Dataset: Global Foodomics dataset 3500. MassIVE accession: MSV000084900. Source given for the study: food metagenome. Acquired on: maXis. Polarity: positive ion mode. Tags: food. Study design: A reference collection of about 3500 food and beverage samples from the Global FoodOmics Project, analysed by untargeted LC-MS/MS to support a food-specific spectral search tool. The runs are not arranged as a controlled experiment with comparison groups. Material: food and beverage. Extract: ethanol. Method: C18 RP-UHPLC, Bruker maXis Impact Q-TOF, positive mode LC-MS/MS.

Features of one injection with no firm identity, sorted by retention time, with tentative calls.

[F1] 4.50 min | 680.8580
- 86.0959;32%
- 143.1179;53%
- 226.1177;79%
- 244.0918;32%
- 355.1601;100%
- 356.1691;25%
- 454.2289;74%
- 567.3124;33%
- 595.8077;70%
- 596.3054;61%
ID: Fragments with one fitting formula: 143.1179 C7H15N2O+, 86.0959 C5H12N+. No confident formula. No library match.

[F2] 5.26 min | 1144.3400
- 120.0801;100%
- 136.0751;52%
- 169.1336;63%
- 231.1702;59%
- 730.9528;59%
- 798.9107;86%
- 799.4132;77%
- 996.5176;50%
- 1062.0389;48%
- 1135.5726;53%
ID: Fragments with one fitting formula: 169.1336 C9H17N2O+, 136.0751 C8H10NO+, 120.0801 C8H10N+. No confident formula. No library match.

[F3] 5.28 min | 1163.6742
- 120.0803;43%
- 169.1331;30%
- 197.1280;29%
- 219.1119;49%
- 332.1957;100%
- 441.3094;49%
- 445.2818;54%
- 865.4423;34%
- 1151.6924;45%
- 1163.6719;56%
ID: Fragments with one fitting formula: 169.1331 C9H17N2O+, 120.0803 C8H10N+. No confident formula. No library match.

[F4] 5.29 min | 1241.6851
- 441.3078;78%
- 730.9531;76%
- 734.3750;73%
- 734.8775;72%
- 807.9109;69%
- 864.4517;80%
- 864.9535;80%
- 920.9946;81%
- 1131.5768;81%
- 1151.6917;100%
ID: No confident formula. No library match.

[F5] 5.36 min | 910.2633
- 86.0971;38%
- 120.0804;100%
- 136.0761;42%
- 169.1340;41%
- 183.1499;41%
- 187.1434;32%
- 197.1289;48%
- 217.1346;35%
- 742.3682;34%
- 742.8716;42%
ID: Fragments with one fitting formula: 136.0761 C8H10NO+, 120.0804 C8H10N+. No confident formula. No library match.

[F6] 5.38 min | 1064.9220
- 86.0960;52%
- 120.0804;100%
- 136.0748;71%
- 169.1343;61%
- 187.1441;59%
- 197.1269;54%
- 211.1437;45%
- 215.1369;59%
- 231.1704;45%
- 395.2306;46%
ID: Fragments with one fitting formula: 120.0804 C8H10N+, 86.0960 C5H12N+. No confident formula. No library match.

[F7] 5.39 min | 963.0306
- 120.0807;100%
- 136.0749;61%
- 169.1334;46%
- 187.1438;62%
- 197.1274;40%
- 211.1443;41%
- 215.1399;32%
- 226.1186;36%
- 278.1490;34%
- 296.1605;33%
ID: Fragments with one fitting formula: 169.1334 C9H17N2O+, 120.0807 C8H10N+. No confident formula. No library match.
